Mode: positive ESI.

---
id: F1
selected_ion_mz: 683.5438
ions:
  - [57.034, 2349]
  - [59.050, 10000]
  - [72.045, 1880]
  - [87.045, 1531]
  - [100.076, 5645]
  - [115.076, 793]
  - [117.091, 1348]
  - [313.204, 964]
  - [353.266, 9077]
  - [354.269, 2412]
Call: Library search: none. No formula scored well. Low-mass fragments fit 117.091 C6H13O2+, 115.076 C6H11O2+, 100.076 C5H10NO+, 87.045 C4H7O2+, 72.045 C3H6NO+, 59.050 C3H7O+, 57.034 C3H5O+. It comes off at 36.5 min.

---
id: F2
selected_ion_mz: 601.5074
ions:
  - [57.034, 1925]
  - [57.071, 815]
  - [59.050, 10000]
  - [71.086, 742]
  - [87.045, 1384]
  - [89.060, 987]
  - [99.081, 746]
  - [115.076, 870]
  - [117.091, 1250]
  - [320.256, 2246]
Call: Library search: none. No formula scored well. Low-mass fragments fit 117.091 C6H13O2+, 115.076 C6H11O2+, 99.081 C6H11O+, 89.060 C4H9O2+, 87.045 C4H7O2+, 71.086 C5H11+, 59.050 C3H7O+, 57.034 C3H5O+. It comes off at 36.5 min.

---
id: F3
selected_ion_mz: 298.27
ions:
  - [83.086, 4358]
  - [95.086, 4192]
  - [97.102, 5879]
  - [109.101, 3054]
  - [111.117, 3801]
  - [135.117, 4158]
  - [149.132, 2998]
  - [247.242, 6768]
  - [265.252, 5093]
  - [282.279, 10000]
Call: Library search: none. No formula scored well. Low-mass fragments fit 97.102 C7H13+, 95.086 C7H11+, 83.086 C6H11+. It comes off at 36.5 min.

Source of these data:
Species: Theonella swinhoei
Instrument: Q Exactive
Preparation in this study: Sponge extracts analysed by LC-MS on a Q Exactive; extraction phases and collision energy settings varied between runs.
Data set: Theonella swinhoei (white chemotype)
Accession: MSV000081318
